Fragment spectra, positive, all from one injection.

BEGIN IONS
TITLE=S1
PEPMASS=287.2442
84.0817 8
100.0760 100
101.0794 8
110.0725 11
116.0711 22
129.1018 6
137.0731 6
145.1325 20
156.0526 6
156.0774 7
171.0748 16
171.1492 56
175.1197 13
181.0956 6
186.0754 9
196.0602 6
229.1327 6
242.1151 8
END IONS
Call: [M+H]+ of C14H30N4O2; best candidate, uncertain: N1,N12-Diacetylspermine, CC(=O)NCCCNCCCCNCCCNC(C)=O. Class: Carboximidic acids and derivatives. A better scan would help confirm this. Estimated probability 0.68. Elutes at 15 s.
Ranked candidates for C14H30N4O2 [M+H]+: 0.68 N1,N12-Diacetylspermine, CC(=O)NCCCNCCCCNCCCNC(C)=O; 0.32 something else
Peak formulas, by exact mass: 84.0817 = C5H10N+; 100.0760 = C5H10NO+; 116.0711 = C5H10NO2+; 129.1018 = C6H13N2O+; 156.0774 = C6H10N3O2+; 171.1492 = C9H19N2O+; 175.1197 = C6H15N4O2+

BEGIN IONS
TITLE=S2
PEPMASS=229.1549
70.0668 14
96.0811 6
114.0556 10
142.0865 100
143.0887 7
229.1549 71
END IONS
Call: [M]+ of C11H21N2O3; best candidate, uncertain: Tmap, CC(C(=O)N1CCCC1C(=O)[O-])[N+](C)(C)C. Estimated probability 0.69. Elutes at 20 s.
Ranked candidates: 0.69 Tmap, CC(C(=O)N1CCCC1C(=O)[O-])[N+](C)(C)C as [M]+; 0.03 C[N+](C)(C)CCC(=O)N1CCCC1C(=O)O as [M]+ (in silico); 0.28 something else
Peak formulas, by exact mass: 96.0811 = C6H10N+; 114.0556 = C5H8NO2+; 142.0865 = C7H12NO2+ (loss of C4H9NO); 229.1549 = C11H21N2O3+ (precursor)

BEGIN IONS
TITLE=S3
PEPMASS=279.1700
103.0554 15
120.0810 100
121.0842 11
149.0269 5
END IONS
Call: Tentatively 2-[[(2S)-2-amino-3-phenylpropanoyl]amino]hexanoic acid, CCCCC(NC(=O)C(N)Cc1ccccc1)C(=O)O or a related isomer (C15H22N2O3, [M+H]+). Estimated probability 0.52. Elutes at 166 s.
Peak formulas, by exact mass: 120.0810 = C8H10N+

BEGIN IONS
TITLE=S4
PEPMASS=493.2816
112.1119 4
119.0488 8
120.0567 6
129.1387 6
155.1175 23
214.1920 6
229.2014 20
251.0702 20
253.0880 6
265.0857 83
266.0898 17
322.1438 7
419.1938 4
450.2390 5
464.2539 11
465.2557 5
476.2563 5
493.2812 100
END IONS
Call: Tentatively O=C1C2c3cc(ccc3OC2c2ccc(O)cc2)C2CC(O)=NCCCN1CCCCNCCCN2 or a related isomer (C28H36N4O4, [M+H]+). Estimated probability 0.51. Elutes at 179 s.
Ranked candidates for C28H36N4O4 [M+H]+: 0.35 O=C1C2c3cc(ccc3OC2c2ccc(O)cc2)C2CC(O)=NCCCN1CCCCNCCCN2; 0.12 O=C1CC2NCCCNCCCCN(CCCN1)C(=O)C=Cc1ccc(O)c(c1)Oc1ccc2cc1; 0.11 O=C1CC2NCCCNCCCCN(CCCN1)C(=O)C1c3c(cccc32)OC1c1ccc(O)cc1; 0.06 O=C1CC2NCCCCNCCCN(CCCN1)C(=O)C1c3cc2ccc3OC1c1ccc(O)cc1; 0.36 something else
Peak formulas, by exact mass: 112.1119 = C7H14N+; 119.0488 = C8H7O+; 129.1387 = C7H17N2+; 155.1175 = C8H15N2O+; 214.1920 = C11H24N3O+; 229.2014 = C11H25N4O+; 251.0702 = C16H11O3+; 265.0857 = C17H13O3+; 322.1438 = C20H20NO3+; 450.2390 = C26H32N3O4+ (loss of C2H5N); 464.2539 = C27H34N3O4+ (loss of CH3N); 476.2563 = C28H34N3O4+ (loss of NH3); 493.2812 = C28H37N4O4+ (precursor)

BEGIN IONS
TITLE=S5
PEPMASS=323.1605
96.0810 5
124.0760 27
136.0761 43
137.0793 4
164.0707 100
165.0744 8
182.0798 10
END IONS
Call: Best ion formula, uncertain: C16H23N2O5+. Estimated probability 0.51. Elutes at 189 s.
Peak formulas, by exact mass: 96.0810 = C6H10N+; 124.0760 = C7H10NO+; 136.0761 = C8H10NO+; 164.0707 = C9H10NO2+

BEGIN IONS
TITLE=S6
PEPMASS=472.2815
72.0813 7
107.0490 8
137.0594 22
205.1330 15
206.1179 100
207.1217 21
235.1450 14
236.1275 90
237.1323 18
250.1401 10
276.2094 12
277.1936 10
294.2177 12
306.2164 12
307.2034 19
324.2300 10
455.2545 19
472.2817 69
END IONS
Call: Best ion formula, uncertain: C26H38N3O5+. Estimated probability 0.64. Elutes at 189 s.
Ranked candidates for C26H37N3O5 [M+H]+: 0.07 COc1cc(CCC(=O)NCCCN(CCCCN)C(=O)CCc2ccc(O)cc2)ccc1O (in silico); 0.03 COc1cc(CCC(=O)NCCCCNCCCNC(=O)CCc2ccc(O)cc2)ccc1O (in silico); 0.90 something else
Peak formulas, by exact mass: 72.0813 = C4H10N+; 107.0490 = C7H7O+; 137.0594 = C8H9O2+; 205.1330 = C12H17N2O+; 206.1179 = C12H16NO2+; 235.1450 = C13H19N2O2+; 236.1275 = C13H18NO3+; 250.1401 = C9H20N3O5+; 276.2094 = C18H28O2+•; 294.2177 = C16H28N3O2+; 307.2034 = C20H25N3+•; 455.2545 = C26H35N2O5+ (loss of NH3); 472.2817 = C26H38N3O5+ (precursor)

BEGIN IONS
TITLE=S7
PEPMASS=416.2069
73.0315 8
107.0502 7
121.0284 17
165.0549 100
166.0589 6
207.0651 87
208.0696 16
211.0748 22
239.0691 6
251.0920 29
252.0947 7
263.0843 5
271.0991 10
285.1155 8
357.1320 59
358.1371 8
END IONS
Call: Best ion formula, uncertain: C23H30NO6+. Estimated probability 0.55. Elutes at 215 s.
Peak formulas, by exact mass: 107.0502 = C7H7O+; 121.0284 = C7H5O2+; 165.0549 = C9H9O3+; 207.0651 = C11H11O4+; 211.0748 = C14H11O2+; 251.0920 = C13H15O5+; 357.1320 = C20H21O6+ (loss of C3H9N)

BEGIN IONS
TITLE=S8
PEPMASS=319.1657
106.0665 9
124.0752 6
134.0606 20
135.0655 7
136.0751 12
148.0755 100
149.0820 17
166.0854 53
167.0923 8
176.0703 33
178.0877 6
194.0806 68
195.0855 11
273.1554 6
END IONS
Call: Likely formula C17H22N2O4 ([M+H]+, ion C17H23N2O4+). Estimated probability 0.88. Elutes at 228 s.
Peak formulas, by exact mass: 124.0752 = C7H10NO+; 134.0606 = C8H8NO+; 136.0751 = C8H10NO+; 148.0755 = C9H10NO+; 166.0854 = C9H12NO2+; 176.0703 = C10H10NO2+; 194.0806 = C10H12NO3+

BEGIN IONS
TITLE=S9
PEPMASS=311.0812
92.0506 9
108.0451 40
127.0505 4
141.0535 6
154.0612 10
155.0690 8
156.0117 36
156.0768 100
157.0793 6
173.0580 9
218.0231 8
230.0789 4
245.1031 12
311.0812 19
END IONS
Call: Likely Sulfadimethoxine, COc1cc(NS(=O)(=O)c2ccc(N)cc2)nc(OC)n1 (C12H14N4O4S, [M+H]+). Class: Benzene and substituted derivatives. Estimated probability 0.79. Elutes at 231 s.
Ranked candidates for C12H14N4O4S [M+H]+: 0.79 Sulfadimethoxine, COc1cc(NS(=O)(=O)c2ccc(N)cc2)nc(OC)n1; 0.09 sulphamoprine, COc1cc(OC)nc(NS(=O)(=O)c2ccc(N)cc2)n1; 0.05 Sulfadoxine, COc1ncnc(NS(=O)(=O)c2ccc(N)cc2)c1OC; 0.07 something else
Peak formulas, by exact mass: 108.0451 = C6H6NO+; 127.0505 = C5H7N2O2+; 154.0612 = C6H8N3O2+; 156.0117 = C6H6NO2S+; 156.0768 = C6H10N3O2+; 218.0231 = C6H8N3O4S+ (loss of C6H7N); 245.1031 = C12H13N4O2+ (loss of H2O2S); 311.0812 = C12H15N4O4S+ (precursor)

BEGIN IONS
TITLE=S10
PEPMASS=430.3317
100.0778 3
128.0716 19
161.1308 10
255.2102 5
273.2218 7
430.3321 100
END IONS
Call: Composition C27H44NO3+; not identified further. A better scan would help confirm this. Estimated probability 0.98. Elutes at 251 s.
Peak formulas, by exact mass: 128.0716 = C6H10NO2+; 255.2102 = C19H27+; 273.2218 = C19H29O+; 430.3321 = C27H44NO3+ (precursor)

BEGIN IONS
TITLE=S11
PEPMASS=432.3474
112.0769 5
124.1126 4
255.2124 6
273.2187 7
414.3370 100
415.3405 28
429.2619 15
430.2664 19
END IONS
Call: Best ion formula, uncertain: C27H46NO3+. This ion alone may not settle the call. Estimated probability 0.64. Elutes at 271 s.
Peak formulas, by exact mass: 124.1126 = C8H14N+; 414.3370 = C27H44NO2+ (loss of H2O)

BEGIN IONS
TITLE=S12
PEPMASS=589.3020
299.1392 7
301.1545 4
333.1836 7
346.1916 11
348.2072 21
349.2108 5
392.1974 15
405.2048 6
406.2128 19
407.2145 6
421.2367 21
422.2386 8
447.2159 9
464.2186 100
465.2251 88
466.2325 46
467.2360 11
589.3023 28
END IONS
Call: Likely formula C33H40N4O6 ([M+H]+, ion C33H41N4O6+). Class: Tetrapyrroles and derivatives. Estimated probability 0.87. Elutes at 278 s.
Ranked candidates for C33H40N4O6 [M+H]+: 0.13 CC=C1C(=CC2=NC(=Cc3[nH]c(CC4NC(=O)C(CC)=C4C)c(C)c3CCC(=O)O)C(CCC(=O)O)=C2C)NC(=O)C1C (in silico); 0.87 something else
Peak formulas, by exact mass: 299.1392 = C17H19N2O3+; 301.1545 = C17H21N2O3+; 346.1916 = C22H24N3O+; 348.2072 = C22H26N3O+; 392.1974 = C23H26N3O3+; 406.2128 = C24H28N3O3+; 421.2367 = C27H33O4+; 447.2159 = C28H31O5+; 464.2186 = C26H30N3O5+; 465.2251 = C26H31N3O5+•; 466.2325 = C26H32N3O5+; 589.3023 = C33H41N4O6+ (precursor)

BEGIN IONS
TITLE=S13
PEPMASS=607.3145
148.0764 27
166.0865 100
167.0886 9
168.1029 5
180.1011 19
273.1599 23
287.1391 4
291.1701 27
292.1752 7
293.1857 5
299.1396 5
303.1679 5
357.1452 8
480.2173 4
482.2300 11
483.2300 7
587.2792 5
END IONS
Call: Likely formula C33H42N4O7 ([M+H]+, ion C33H43N4O7+). Class: Tetrapyrroles and derivatives. Estimated probability 0.72. Elutes at 284 s.
Peak formulas, by exact mass: 148.0764 = C9H10NO+; 166.0865 = C9H12NO2+; 168.1029 = C9H14NO2+; 273.1599 = C16H21N2O2+; 287.1391 = C16H19N2O3+; 291.1701 = C16H23N2O3+; 293.1857 = C16H25N2O3+; 299.1396 = C17H19N2O3+; 357.1452 = C19H21N2O5+; 480.2173 = C31H30NO4+; 483.2300 = C30H31N2O4+

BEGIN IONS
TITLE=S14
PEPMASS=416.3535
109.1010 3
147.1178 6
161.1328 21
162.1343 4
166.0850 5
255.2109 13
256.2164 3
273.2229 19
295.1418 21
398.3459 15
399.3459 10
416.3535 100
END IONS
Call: Composition C27H46NO2+; not identified further. A better scan would help confirm this. Elutes at 303 s.

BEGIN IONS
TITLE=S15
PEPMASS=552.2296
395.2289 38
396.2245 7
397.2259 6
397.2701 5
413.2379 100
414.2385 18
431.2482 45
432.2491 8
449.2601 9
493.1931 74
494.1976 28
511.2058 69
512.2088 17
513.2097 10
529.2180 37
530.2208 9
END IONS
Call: Tentative formulas, best first: C20H40N3NaO11P+ 0.49. Elutes at 307 s.

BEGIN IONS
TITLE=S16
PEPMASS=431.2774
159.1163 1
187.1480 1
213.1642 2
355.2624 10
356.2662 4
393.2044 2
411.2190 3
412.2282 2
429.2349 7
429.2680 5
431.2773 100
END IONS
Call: [M+Na]+ of C24H40O5: cholic acid, CC(CCC(=O)O)C1CCC2C3C(O)CC4CC(O)CCC4(C)C3CC(O)C12C, or an isomer much like it. Elutes at 312 s.

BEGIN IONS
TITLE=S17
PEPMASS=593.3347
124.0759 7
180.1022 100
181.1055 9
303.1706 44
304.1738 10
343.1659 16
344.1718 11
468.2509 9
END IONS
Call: [M+H]+ of C33H44N4O6; best candidate, uncertain: Urobilinogen, CCC1=C(C)C(Cc2[nH]c(Cc3[nH]c(CC4NC(=O)C(C)=C4CC)c(C)c3CCC(=O)O)c(CCC(=O)O)c2C)NC1=O. Class: Tetrapyrroles and derivatives. Estimated probability 0.65. Elutes at 321 s.
Ranked candidates for C33H44N4O6 [M+H]+: 0.65 Urobilinogen, CCC1=C(C)C(Cc2[nH]c(Cc3[nH]c(CC4NC(=O)C(C)=C4CC)c(C)c3CCC(=O)O)c(CCC(=O)O)c2C)NC1=O; 0.06 CCC1=C(C)C(Cc2[nH]c(Cc3[nH]c(CC4NC(=O)C(CC)=C4C)c(C)c3CCC(=O)O)c(CCC(=O)O)c2C)NC1=O; 0.29 something else
Peak formulas, by exact mass: 124.0759 = C7H10NO+; 180.1022 = C10H14NO2+; 303.1706 = C17H23N2O3+; 343.1659 = C19H23N2O4+

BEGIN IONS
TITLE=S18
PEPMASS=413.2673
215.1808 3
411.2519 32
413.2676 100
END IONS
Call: Best ion formula, uncertain: C24H38NaO4+. Elutes at 341 s.

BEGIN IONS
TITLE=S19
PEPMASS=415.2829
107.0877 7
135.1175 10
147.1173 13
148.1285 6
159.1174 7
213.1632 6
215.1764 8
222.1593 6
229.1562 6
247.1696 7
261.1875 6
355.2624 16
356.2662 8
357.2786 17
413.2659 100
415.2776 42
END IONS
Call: Composition C24H40NaO4+; not identified further. Elutes at 360 s.

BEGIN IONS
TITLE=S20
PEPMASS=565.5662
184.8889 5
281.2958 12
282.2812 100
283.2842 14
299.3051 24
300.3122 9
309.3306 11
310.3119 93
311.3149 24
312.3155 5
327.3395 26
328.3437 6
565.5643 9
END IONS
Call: Best ion formula, uncertain: C36H73N2O2+. This spectrum alone may not be enough to confirm it. Elutes at 561 s.

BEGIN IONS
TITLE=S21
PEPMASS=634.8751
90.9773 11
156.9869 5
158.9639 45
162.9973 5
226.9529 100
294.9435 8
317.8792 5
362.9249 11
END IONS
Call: Reads as inorganic or metal-containing ion. Estimated probability 0.80. Elutes at 709 s.

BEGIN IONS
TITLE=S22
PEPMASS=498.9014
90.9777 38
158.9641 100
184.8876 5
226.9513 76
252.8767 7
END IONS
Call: Likely salt cluster ion: C7H3O10F6Na6+. Estimated probability 0.96. Elutes at 730 s.

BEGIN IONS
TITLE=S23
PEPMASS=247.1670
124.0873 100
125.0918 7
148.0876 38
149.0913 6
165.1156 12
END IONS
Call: Best ion formula, uncertain: C12H19N6+. Estimated probability 0.74. Elutes at 731 s.
Peak formulas, by exact mass: 124.0873 = C6H10N3+; 148.0876 = C8H10N3+ (loss of C4H9N3)

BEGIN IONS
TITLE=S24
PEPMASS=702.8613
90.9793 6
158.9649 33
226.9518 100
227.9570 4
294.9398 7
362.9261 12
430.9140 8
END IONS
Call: Likely salt cluster ion: C7H14O21P2Na9+. A better scan would help confirm this. Estimated probability 0.73. Elutes at 731 s.

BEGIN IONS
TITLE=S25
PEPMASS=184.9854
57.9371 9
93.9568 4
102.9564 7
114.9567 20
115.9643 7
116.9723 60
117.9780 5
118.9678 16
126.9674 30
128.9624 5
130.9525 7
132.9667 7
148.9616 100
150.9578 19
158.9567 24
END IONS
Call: Reads as inorganic or metal-containing ion. Estimated probability 0.80. Elutes at 734 s.

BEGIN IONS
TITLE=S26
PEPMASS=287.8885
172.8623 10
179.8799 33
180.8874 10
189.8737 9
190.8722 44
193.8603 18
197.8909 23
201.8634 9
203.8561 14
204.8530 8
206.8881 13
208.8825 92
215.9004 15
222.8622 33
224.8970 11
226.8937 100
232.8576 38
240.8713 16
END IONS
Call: Reads as inorganic or metal-containing ion. Estimated probability 0.80. Elutes at 743 s.

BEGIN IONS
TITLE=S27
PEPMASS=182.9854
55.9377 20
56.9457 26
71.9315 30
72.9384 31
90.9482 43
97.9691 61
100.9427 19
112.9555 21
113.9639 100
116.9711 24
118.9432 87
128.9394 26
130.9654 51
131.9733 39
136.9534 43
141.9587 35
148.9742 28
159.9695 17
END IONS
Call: Reads as inorganic or metal-containing ion. Estimated probability 0.80. Elutes at 745 s.

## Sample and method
Organism: Homo sapiens
Instrument: impact
Clinical group: ulcerative colitis
Treatment: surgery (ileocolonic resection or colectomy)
Material: feces
Title: SEED Grants - IBD Fecal
